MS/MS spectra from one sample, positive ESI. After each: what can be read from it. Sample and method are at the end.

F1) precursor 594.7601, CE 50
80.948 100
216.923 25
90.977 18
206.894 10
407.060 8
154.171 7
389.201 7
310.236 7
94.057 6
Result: Reads as inorganic or metal-containing ion. Estimated probability 0.80. Retention 503 s.

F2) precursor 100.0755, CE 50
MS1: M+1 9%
100.076 100 precursor
56.049 27 C3H6N+ (loss of C2H4O)
82.065 4 C5H8N+ (loss of H2O)
47.857 2
54.294 2
61.288 2
88.337 2
Result: Composition C5H10NO+; not identified further. Estimated probability 1.00. Retention 514 s.

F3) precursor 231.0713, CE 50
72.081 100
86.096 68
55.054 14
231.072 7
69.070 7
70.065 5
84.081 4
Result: Unknown. The spectrum may be mixed. Retention 520 s.

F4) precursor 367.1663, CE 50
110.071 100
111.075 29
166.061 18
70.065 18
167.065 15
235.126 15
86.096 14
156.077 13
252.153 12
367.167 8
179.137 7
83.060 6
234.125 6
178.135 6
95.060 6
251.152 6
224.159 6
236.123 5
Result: Tentatively Pro-Val-Glu, CC(C)C(NC(=O)C1CCCN1)C(=O)NC(CCC(=O)O)C(=O)O or a related isomer (C15H25N3O6, [M+Na]+). What was isolated is the M+1 isotope of that ion. Estimated probability 0.50. The spectrum may be mixed. Retention 531 s.

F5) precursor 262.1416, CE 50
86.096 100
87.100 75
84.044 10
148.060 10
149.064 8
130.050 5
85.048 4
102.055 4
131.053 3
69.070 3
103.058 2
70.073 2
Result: Fragments with one fitting formula: 86.096 C5H12N+, 84.044 C4H6NO+. Often a marker: 86.096 (leucine or isoleucine immonium); isomers are possible. The spectrum may be mixed. Retention 537 s.

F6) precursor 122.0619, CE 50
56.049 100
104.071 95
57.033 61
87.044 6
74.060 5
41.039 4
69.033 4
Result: Fragments with one fitting formula: 74.060 C3H8NO+, 56.049 C3H6N+. The spectrum may be mixed. Retention 538 s.

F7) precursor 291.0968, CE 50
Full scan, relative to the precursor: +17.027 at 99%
98.096 100
160.076 98 C10H10NO+
158.060 83 C10H8NO+
146.060 56 C9H8NO+
130.065 52 C9H8N+
245.093 40
100.040 30 C4H6NO2+
132.044 30 C8H6NO+
178.059 29
132.081 27 C9H10N+
199.088 25
146.046 23
68.049 21 C4H6N+
249.055 12
75.044 12 C3H7O2+
Result: Likely formula C14H14N2O5 ([M+H]+, ion C14H15N2O5+). Estimated probability 0.93. Retention 541 s.

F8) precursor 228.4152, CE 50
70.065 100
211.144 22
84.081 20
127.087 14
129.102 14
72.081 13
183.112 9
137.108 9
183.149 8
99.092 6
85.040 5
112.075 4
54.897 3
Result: Not annotated. Retention 542 s.

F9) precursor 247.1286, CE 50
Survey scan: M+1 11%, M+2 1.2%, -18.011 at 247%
84.044 100 C4H6NO+
72.081 85 C4H10N+
183.113 46 C9H15N2O2+ (loss of CH2O2 + H2O)
118.086 34 C5H12NO2+
102.055 14 C4H8NO2+
70.065 9 C4H8N+
56.049 9 C3H6N+
229.118 6 C10H17N2O4+ (loss of H2O)
55.054 5 C4H7+
138.092 4
155.118 3
Result: Tentatively H-glu-val-oh, CC(C)C(NC(=O)C(N)CCC(=O)O)C(=O)O or a related isomer (C10H18N2O5, [M+H]+). Estimated probability 0.65. Retention 572 s.
Ranked candidates for C10H18N2O5 [M+H]+: 0.65 H-glu-val-oh, CC(C)C(NC(=O)C(N)CCC(=O)O)C(=O)O; 0.04 gamma-glutamylvaline, CC(C)C(NC(=O)CCC(N)C(=O)O)C(=O)O; 0.31 other

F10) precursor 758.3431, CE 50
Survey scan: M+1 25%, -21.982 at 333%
758.345 100 precursor
687.310 31 C31H43N8O10+ (loss of CH6NNaO)
487.231 28
590.255 10
319.139 10
742.851 7
544.253 7
533.236 6
143.855 5
487.310 5
133.023 5
585.261 5
Result: Likely formula C32H49N9O11 ([M+Na]+, ion C32H49N9NaO11+). Estimated probability 0.75. Retention 580 s.

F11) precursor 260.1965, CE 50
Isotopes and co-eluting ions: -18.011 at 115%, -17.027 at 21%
84.081 100 C5H10N+
86.096 28 C5H12N+
85.084 18
84.044 17 C4H6NO+
243.124 11
225.113 11
147.113 11 C6H15N2O2+
129.102 10 C6H13N2O+
130.086 9 C6H12NO2+
56.049 6 C3H6N+
195.113 5
69.069 5 C5H9+
105.951 4
67.054 4 C5H7+
67.929 4
Result: Tentatively H-Lys-Leu-OH, CC(C)CC(NC(=O)C(N)CCCCN)C(=O)O or a related isomer (C12H25N3O3, [M+H]+). Estimated probability 0.57. Retention 580 s.

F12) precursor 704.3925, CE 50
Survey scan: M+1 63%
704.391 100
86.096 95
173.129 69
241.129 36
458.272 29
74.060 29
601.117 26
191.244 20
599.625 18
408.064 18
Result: Fragments with one fitting formula: 86.096 C5H12N+, 74.060 C3H8NO+. Often a marker: 86.096 (leucine or isoleucine immonium); isomers are possible. Retention 586 s.

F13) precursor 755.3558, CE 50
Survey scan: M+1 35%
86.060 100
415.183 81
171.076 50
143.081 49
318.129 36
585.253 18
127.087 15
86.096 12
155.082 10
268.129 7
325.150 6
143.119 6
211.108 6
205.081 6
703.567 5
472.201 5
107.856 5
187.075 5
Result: Fragments with one fitting formula: 171.076 C7H11N2O3+, 155.082 C7H11N2O2+, 143.081 C6H11N2O2+, 86.096 C5H12N+, 86.060 C4H8NO+. Retention 624 s.

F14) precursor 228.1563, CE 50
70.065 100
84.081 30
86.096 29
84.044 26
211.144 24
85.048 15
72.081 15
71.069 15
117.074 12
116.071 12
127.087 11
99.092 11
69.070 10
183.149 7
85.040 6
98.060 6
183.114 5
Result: Fragments with one fitting formula: 86.096 C5H12N+, 72.081 C4H10N+. Often a marker: 86.096 (leucine or isoleucine immonium); isomers are possible. The spectrum may be mixed. Retention 629 s.

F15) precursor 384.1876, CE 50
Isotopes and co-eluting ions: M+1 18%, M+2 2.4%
110.071 100 C5H8N3+
156.077 66 C6H10N3O2+
86.096 29 C5H12N+
201.123 8 C9H17N2O3+
95.060 7 C5H7N2+
93.045 5 C5H5N2+
83.060 5 C4H7N2+
269.162 4
74.024 3
155.118 2
Result: Tentatively CC(C)CC(NC(=O)C(N)Cc1cnc[nH]1)C(=O)NC(CC(=O)O)C(=O)O or a related isomer (C16H25N5O6, [M+H]+). Likely class: Polypeptides. Estimated probability 0.52. Retention 631 s.
Ranked candidates for C16H25N5O6 [M+H]+: 0.11 CC(C)CC(NC(=O)C(N)Cc1cnc[nH]1)C(=O)NC(CC(=O)O)C(=O)O; 0.06 CCC(C)C(NC(=O)C(N)Cc1cnc[nH]1)C(=O)NC(CC(=O)O)C(=O)O; 0.83 other

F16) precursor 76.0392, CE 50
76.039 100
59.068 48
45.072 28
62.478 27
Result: Best ion formula, uncertain: C2H6NO2+. A better scan would help confirm this. Retention 642 s.

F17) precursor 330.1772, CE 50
96.081 100 C6H10N+
70.065 64 C4H8N+
84.081 53 C5H10N+
271.128 35 C10H17N5O4+•
330.178 24 precursor
98.096 21 C6H12N+
129.103 19 C6H13N2O+
84.044 10 C4H6NO+
124.076 10 C7H10NO+
86.096 10 C5H12N+
128.071 9 C6H10NO2+
313.153 8
112.088 8 C5H10N3+
82.065 7 C5H8N+
141.102 7 C7H13N2O+
243.096 7
Result: Best ion formula, uncertain: C13H24N5O5+. Estimated probability 0.67. Retention 642 s.

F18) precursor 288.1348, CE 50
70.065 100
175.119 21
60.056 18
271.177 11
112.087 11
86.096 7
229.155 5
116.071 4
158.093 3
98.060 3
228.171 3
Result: Fragments with one fitting formula: 112.087 C5H10N3+, 86.096 C5H12N+, 70.065 C4H8N+. Often a marker: 70.065 (proline immonium); isomers are possible. The spectrum may be mixed. Retention 642 s.

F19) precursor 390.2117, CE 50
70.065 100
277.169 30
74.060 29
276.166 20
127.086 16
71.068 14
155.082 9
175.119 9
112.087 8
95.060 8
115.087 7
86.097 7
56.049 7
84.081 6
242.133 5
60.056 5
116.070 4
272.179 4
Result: Fragments with one fitting formula: 155.082 C7H11N2O2+, 127.086 C6H11N2O+, 115.087 C5H11N2O+, 112.087 C5H10N3+, 95.060 C5H7N2+, 86.097 C5H12N+, 84.081 C5H10N+, 74.060 C3H8NO+, 70.065 C4H8N+, 56.049 C3H6N+. Often a marker: 70.065 (proline immonium); isomers are possible. The spectrum may be mixed. Retention 674 s.

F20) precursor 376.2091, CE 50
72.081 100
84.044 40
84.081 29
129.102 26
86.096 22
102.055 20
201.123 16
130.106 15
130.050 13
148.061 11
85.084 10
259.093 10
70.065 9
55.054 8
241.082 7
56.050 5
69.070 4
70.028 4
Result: Likely formula C16H30N4O4S ([M+H]+, ion C16H31N4O4S+). Likely class: Carboxylic acids and derivatives. What was isolated is the M+1 isotope of that ion. Estimated probability 0.91. The spectrum may be mixed. Retention 679 s.

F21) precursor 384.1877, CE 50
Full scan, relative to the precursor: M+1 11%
110.071 100 C5H8N3+
209.140 22 C10H17N4O+
164.119 21 C9H14N3+
83.060 15 C4H7N2+
95.060 10 C5H7N2+
72.081 7 C4H10N+
116.077 7
231.757 7
Result: Tentatively CC(C)C(NC(=O)C(N)Cc1cnc[nH]1)C(=O)NC(CCC(=O)O)C(=O)O or a related isomer (C16H25N5O6, [M+H]+). Estimated probability 0.52. Retention 685 s.
Ranked candidates for C16H25N5O6 [M+H]+: 0.41 CC(C)C(NC(=O)C(N)Cc1cnc[nH]1)C(=O)NC(CCC(=O)O)C(=O)O; 0.59 other

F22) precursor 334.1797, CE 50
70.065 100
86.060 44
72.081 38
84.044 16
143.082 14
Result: Candidate ion formulas, none certain: C22H24NO2+ 0.89. Top candidate: [M+H]+ of C22H23NO2. Assuming C22H24NO2+: fragment formulas: 86.060 C4H8NO+, 84.044 C4H6NO+, 72.081 C4H10N+, 70.065 C4H8N+. Retention 685 s.

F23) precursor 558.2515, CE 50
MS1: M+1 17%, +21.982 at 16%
70.065 100 C4H8N+
84.081 27 C5H10N+
86.060 25 C4H8NO+
244.130 22
127.086 19 C6H11N2O+
147.077 16 C5H11N2O3+
388.223 14
84.044 12 C4H6NO+
86.097 11 C5H12N+
Result: Best ion formula, uncertain: C22H36N7O10+. Estimated probability 0.58. Retention 690 s.

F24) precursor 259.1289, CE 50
84.081 100 C5H10N+
86.096 63 C5H12N+
130.086 35 C6H12NO2+
147.113 32 C6H15N2O2+
129.102 16 C6H13N2O+
69.070 9 C5H9+
213.124 4 C10H17N2O3+ (loss of CH2O2)
195.113 4
56.050 3
Result: Likely formula C11H18N2O5 ([M+H]+, ion C11H19N2O5+). Likely class: Carboxylic acids and derivatives. Estimated probability 0.85. Retention 694 s.

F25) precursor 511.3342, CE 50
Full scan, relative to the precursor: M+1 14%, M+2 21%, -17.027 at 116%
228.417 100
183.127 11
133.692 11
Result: Composition C23H43N8O5+; not identified further. Another ion of the same compound would help confirm this. Much of the strong signal is not assigned to this ion. Retention 751 s.

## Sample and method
Sample origin: Escherichia coli
Instrument: Thermo Orbitrap Exploris 240
Strain: clinical isolate
Material: culture supernatant
Time: 2 h
Dose: 4x MIC
Data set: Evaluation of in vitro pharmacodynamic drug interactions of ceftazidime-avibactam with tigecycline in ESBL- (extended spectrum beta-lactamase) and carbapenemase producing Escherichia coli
